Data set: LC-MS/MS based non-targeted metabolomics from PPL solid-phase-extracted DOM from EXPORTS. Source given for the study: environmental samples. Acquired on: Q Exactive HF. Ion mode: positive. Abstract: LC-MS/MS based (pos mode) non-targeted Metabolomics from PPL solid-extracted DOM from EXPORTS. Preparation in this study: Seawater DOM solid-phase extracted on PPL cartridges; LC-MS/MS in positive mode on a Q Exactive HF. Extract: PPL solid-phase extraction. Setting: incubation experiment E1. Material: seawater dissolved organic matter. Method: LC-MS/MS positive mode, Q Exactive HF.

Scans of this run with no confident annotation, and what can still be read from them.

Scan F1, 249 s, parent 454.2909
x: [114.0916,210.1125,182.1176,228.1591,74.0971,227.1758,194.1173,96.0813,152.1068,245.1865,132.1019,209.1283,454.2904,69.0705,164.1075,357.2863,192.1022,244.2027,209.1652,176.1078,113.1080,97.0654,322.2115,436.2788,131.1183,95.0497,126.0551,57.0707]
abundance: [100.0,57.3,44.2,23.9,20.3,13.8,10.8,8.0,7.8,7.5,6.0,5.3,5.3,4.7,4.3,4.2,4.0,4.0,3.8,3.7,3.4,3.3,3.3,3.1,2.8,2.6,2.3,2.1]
assignment: ["C6H12NO+","C11H16NO3+","C10H16NO2+","C12H22NO3+","C4H12N+","C12H23N2O2+","C11H16NO2+","C6H10N+","C9H14NO+","C12H25N2O3+","C6H14NO2+","C11H17N2O2+","precursor","C5H9+","C10H14NO+",null,null,null,null,null,null,null,null,null,null,null,null,null]
Best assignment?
Ion C23H40N3O6+, likely [M+H]+ of C23H39N3O6; structure open. Confidence 0.71.
Chance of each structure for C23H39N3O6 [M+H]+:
  CC1CC(=O)N(CCCCCC(=O)NCCCCCC(=O)NCCCCCC(=O)O)C1=O (in silico) 11%
  something else 89%

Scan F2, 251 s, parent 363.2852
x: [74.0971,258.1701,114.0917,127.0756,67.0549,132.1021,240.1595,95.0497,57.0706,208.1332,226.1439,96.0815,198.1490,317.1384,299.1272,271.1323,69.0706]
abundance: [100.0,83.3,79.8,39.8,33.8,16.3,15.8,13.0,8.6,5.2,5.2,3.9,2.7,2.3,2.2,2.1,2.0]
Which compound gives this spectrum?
Ranked ion formulas (unconfirmed): C18H39N2O5+ (52% of fragment height). Low-mass fragments fit 132.1021 C6H14NO2+, 127.0756 C7H11O2+, 114.0917 C6H12NO+, 95.0497 C6H7O+, 74.0971 C4H12N+.

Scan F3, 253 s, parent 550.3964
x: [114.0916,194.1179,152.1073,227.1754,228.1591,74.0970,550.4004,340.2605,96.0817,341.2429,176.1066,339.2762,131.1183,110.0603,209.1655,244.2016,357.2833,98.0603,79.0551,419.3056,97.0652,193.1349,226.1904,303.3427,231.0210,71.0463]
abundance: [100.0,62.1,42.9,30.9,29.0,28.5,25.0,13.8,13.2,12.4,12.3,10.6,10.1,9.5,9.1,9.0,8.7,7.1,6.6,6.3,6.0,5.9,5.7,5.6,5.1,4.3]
assignment: ["C6H12NO+","C11H16NO2+","C9H14NO+","C12H23N2O2+","C12H22NO3+","C4H12N+","precursor","C18H34N3O3+","C6H10N+","C16H31N5O3+•","C11H14NO+","C18H35N4O2+","C6H15N2O+","C6H8NO+","C12H21N2O+","C12H26N3O2+",null,"C5H8NO+","C6H7+",null,"C6H9O+","C11H17N2O+",null,null,null,null]
Best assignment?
Ion C29H52N5O5+, likely [M+H]+ of C29H51N5O5; structure open. Confidence 0.81.

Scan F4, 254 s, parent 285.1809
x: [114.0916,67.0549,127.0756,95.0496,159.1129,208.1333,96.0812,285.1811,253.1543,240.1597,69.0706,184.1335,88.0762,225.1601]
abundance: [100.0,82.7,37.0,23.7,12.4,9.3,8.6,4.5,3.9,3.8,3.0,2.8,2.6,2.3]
assignment: ["C6H12NO+ (loss of C8H13NO3)","C5H7+","C7H11O2+ (loss of C7H14N2O2)","C6H7O+ (loss of C8H18N2O3)","C7H15N2O2+ (loss of C7H10O2)","C12H18NO2+ (loss of C2H7NO2)","C6H10N+ (loss of C8H15NO4)","precursor",null,null,null,null,null,null]
What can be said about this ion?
Ion C14H25N2O4+, likely [M+H]+ of C14H24N2O4; structure open. Confidence 0.75.

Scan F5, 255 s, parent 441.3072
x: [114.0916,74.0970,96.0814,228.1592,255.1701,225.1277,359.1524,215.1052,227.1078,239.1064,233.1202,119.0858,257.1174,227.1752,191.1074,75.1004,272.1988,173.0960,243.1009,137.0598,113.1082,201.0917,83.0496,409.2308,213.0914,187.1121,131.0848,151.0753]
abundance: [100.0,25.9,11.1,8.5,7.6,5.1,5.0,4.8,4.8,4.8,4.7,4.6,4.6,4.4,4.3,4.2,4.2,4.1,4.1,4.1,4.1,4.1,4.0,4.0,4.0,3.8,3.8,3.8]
assignment: ["C6H12NO+","C4H12N+","C6H10N+","C12H22NO3+","C13H23N2O3+ (loss of C9H18N2O2)","C16H17O+",null,null,"C15H15O2+","C16H15O2+",null,"C9H11+",null,"C12H23N2O2+","C12H15O2+",null,null,"C12H13O+",null,"C8H9O2+","C6H13N2+","C13H13O2+",null,null,null,null,null,null]
What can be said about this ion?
Tentative composition C22H41N4O5+. This ion alone may not settle the call. Confidence 0.52.

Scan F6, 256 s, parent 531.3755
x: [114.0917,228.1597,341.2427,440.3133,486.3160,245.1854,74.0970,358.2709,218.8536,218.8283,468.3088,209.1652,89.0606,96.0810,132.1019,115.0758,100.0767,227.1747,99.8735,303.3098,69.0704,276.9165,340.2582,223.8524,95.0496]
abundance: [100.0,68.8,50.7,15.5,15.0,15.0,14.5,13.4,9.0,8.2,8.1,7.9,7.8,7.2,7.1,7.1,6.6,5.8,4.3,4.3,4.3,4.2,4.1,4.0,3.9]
assignment: ["C6H12NO+","C12H22NO3+",null,"C23H42N3O5+ (loss of C3H9NO2)",null,null,"C4H12N+","C18H36N3O4+ (loss of C8H15NO3)",null,null,"C24H42N3O6+ (loss of C2H9NO)","C12H21N2O+",null,"C6H10N+","C6H14NO2+","C6H11O2+","C5H10NO+",null,null,null,"C5H9+",null,null,null,null]
Which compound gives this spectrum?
Tentative composition C26H51N4O7+. This ion alone may not settle the call. Confidence 0.77.

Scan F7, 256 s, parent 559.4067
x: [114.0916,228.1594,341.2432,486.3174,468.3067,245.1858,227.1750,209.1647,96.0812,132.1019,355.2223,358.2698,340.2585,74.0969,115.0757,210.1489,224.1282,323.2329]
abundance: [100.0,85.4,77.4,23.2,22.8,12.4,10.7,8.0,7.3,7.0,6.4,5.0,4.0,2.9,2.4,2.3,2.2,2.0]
assignment: ["C6H12NO+","C12H22NO3+",null,"C24H44N3O7+ (loss of C4H11N)",null,"C12H25N2O3+",null,"C12H21N2O+","C6H10N+","C6H14NO2+",null,null,null,null,null,null,null,null]
What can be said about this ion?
Ion C28H55N4O7+, likely [M+NH4]+ of C28H51N3O7; structure open. Confidence 0.86.

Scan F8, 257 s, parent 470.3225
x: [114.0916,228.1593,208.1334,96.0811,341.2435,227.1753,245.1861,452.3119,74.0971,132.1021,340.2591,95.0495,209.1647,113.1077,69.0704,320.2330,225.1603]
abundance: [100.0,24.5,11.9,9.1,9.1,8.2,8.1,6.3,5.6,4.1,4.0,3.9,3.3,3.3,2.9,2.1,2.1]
assignment: ["C6H12NO+","C12H22NO3+","C12H18NO2+","C6H10N+","C18H33N2O4+ (loss of C6H11NO2)","C12H23N2O2+","C12H25N2O3+","C24H42N3O5+ (loss of H2O)","C4H12N+","C6H14NO2+",null,null,null,null,null,null,null]
Annotation?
Tentative composition C24H44N3O6+. Confidence 0.61.

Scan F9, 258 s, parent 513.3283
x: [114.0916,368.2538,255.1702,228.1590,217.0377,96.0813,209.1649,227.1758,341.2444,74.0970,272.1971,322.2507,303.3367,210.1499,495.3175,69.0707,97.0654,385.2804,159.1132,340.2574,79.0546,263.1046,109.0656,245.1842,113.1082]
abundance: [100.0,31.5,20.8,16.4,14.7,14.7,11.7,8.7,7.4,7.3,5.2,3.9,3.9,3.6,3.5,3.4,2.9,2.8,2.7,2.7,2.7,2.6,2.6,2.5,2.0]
assignment: ["C6H12NO+",null,"C13H23N2O3+",null,"C11H7NO4+•","C6H10N+","C12H21N2O+","C12H23N2O2+","C18H33N2O4+ (loss of C7H12N2O3)","C4H12N+","C13H26N3O3+",null,null,null,null,null,null,null,null,null,null,null,null,null,null]
Annotation?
Tentative composition C25H45N4O7+. This ion alone may not settle the call. Confidence 0.85.

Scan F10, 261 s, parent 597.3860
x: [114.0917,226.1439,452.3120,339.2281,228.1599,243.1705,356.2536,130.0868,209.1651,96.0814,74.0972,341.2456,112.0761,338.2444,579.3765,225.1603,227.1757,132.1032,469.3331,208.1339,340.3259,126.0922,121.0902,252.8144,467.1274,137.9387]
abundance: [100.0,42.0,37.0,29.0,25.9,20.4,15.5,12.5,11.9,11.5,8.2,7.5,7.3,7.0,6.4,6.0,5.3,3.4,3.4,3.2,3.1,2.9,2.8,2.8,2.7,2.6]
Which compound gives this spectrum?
Low-mass fragments fit 130.0868 C6H12NO2+, 114.0917 C6H12NO+, 112.0761 C6H10NO+, 96.0814 C6H10N+.

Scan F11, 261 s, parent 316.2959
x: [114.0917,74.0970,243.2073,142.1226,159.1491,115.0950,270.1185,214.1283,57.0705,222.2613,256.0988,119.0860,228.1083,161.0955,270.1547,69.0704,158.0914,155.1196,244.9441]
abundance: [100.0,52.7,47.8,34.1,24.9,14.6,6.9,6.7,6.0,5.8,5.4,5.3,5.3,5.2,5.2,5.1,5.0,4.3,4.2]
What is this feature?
Ranked ion formulas (unconfirmed): C17H38N3O2+ (64% of fragment height). The first would be C17H37N3O2 as [M+H]+. If C17H38N3O2+: main product ions: 243.2073 C13H27N2O2+, 159.1491 C8H19N2O+, 142.1226 C8H16NO+, 119.0860 C9H11+, 114.0917 C6H12NO+, 74.0970 C4H12N+, 69.0704 C5H9+, 57.0705 C4H9+.

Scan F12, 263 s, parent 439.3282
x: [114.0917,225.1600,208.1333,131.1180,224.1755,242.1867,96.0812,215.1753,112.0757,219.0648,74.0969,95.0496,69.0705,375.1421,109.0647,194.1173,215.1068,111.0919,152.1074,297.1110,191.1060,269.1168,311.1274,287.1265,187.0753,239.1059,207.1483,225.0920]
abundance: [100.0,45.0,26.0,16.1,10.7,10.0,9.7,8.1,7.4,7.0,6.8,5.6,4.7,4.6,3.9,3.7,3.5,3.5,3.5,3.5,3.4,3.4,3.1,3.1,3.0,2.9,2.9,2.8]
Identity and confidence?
Ranked ion formulas (unconfirmed): C23H43N4O4+ (81% of fragment height). Low-mass fragments fit 131.1180 C6H15N2O+, 114.0917 C6H12NO+, 112.0757 C6H10NO+, 96.0812 C6H10N+, 95.0496 C6H7O+, 74.0969 C4H12N+.

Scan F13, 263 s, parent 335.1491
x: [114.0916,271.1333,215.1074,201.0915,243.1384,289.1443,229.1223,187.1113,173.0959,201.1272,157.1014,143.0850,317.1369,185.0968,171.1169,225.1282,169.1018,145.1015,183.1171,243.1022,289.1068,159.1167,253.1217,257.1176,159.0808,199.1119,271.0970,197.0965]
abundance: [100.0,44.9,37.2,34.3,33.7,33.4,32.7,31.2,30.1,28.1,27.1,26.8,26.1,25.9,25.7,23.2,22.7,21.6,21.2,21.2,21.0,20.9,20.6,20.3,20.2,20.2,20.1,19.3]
assignment: [null,"C17H19O3+ (loss of CH2O2 + H2O)","C14H15O2+ (loss of C4H8O4)","C13H13O2+ (loss of C5H10O4)","C16H19O2+ (loss of C2H4O4)","C17H21O4+ (loss of CH2O2)","C15H17O2+ (loss of C3H6O4)","C13H15O+ (loss of C5H8O5)","C12H13O+ (loss of C6H10O5)","C14H17O+ (loss of C4H6O5)","C12H13+ (loss of C6H10O6)","C11H11+ (loss of C7H12O6)",null,"C13H13O+ (loss of C5H10O5)","C13H15+ (loss of C5H8O6)","C16H17O+ (loss of C2H6O5)","C13H13+ (loss of C5H10O6)","C11H13+ (loss of C7H10O6)","C14H15+ (loss of C4H8O6)","C15H15O3+ (loss of C3H8O3)","C16H17O5+ (loss of C2H6O)","C12H15+ (loss of C6H8O6)",null,"C16H17O3+ (loss of C2H6O3)","C11H11O+ (loss of C7H12O5)","C14H15O+ (loss of C4H8O5)","C16H15O4+ (loss of C2H8O2)","C14H13O+ (loss of C4H10O5)"]
What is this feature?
Ion formula C18H23O6+; adduct and structure open. Confidence 1.00.

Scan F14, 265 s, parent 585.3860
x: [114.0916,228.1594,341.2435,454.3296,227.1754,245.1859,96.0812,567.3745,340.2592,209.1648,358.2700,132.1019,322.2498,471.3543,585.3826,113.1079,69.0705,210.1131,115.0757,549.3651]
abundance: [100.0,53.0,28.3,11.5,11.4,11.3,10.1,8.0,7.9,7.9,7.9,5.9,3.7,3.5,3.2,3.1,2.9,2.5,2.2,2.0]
assignment: ["C6H12NO+","C12H22NO3+","C18H33N2O4+","C24H44N3O5+ (loss of C5H9NO3)","C12H23N2O2+","C12H25N2O3+","C6H10N+",null,null,"C12H21N2O+","C18H36N3O4+","C6H14NO2+",null,null,"precursor",null,null,null,null,null]
Identity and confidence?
Ion C29H53N4O8+, likely [M+H]+ of C29H52N4O8; structure open. Confidence 0.88.

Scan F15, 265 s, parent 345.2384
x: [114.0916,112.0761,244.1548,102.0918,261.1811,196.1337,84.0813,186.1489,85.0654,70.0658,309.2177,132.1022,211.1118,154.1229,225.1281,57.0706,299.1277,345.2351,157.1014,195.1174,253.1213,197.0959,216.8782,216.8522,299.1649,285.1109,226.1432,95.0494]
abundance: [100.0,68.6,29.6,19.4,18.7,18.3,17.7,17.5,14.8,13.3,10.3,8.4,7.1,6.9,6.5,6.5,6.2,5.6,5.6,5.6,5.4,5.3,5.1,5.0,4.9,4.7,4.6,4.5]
assignment: ["C6H12NO+","C6H10NO+","C12H22NO4+ (loss of C5H11NO)","C5H12NO+","C12H25N2O4+ (loss of C5H8O)","C11H18NO2+ (loss of C6H15NO3)","C5H10N+","C10H20NO2+ (loss of C7H13NO3)","C5H9O+","C4H8N+","C17H29N2O3+ (loss of 2 H2O)","C6H14NO2+",null,"C9H16NO+ (loss of C8H17NO4)",null,"C4H9+",null,null,"C12H13+ (loss of C5H20N2O5)",null,null,null,null,null,null,null,null,"C6H7O+"]
Which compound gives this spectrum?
Ion C17H33N2O5+, likely [M+H]+ of C17H32N2O5; structure open. Confidence 0.89.

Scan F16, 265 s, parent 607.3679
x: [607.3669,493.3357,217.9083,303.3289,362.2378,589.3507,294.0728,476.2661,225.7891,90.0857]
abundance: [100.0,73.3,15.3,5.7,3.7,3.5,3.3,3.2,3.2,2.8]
assignment: ["precursor",null,null,null,null,null,"C12H12N3O6+","C26H38NO7+ (loss of C3H14N3NaO)",null,null]
Which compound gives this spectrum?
Ion C29H52N4NaO8+, likely [M+Na]+ of C29H52N4O8; structure open. This ion alone may not settle the call. Confidence 0.82.

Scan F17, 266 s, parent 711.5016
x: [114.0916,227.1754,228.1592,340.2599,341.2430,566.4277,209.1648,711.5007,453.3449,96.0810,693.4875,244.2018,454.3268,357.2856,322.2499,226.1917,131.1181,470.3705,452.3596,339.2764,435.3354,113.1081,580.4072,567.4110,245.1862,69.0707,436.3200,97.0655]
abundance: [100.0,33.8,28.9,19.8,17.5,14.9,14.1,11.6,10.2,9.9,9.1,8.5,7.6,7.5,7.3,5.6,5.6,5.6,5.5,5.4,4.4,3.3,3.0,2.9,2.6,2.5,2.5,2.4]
assignment: ["C6H12NO+","C12H23N2O2+","C12H22NO3+","C18H34N3O3+","C16H31N5O3+•","C30H56N5O5+ (loss of C6H11NO3)","C12H21N2O+","precursor","C24H45N4O4+","C6H10N+",null,"C12H26N3O2+",null,null,"C18H32N3O2+","C12H24N3O+","C6H15N2O+","C24H48N5O4+",null,"C18H35N4O2+",null,null,null,null,null,null,null,null]
Identity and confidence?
Tentative composition C36H67N6O8+. Confidence 0.60.
Chance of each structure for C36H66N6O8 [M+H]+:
  NC(=O)CCCCCNC(=O)CCCCCNC(=O)CCCCCNC(=O)CCCCCNC(=O)CCCCCNC(=O)CCCCC(=O)O (in silico) 10%
  something else 90%

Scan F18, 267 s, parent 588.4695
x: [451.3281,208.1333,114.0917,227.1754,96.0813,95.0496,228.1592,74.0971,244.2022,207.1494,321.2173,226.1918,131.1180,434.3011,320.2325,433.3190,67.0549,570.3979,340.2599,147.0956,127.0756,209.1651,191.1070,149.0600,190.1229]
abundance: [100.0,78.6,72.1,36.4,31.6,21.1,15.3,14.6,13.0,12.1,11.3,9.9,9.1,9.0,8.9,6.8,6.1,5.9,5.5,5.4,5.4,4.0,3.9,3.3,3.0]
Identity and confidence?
Low-mass fragments fit 131.1180 C6H15N2O+, 127.0756 C7H11O2+, 114.0917 C6H12NO+, 96.0813 C6H10N+, 95.0496 C6H7O+, 74.0971 C4H12N+.

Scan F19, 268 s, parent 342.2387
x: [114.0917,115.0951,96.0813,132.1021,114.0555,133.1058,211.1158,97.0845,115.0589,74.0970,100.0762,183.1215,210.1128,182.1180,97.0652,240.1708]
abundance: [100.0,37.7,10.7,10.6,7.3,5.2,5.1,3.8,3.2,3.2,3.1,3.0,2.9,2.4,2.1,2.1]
assignment: ["C6H12NO+",null,"C6H10N+","C6H14NO2+","C5H8NO2+",null,null,null,null,null,null,null,null,null,null,null]
What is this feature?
Ion C17H32N3O4+, likely [M+H]+ of C17H31N3O4; structure open. Confidence 0.83.
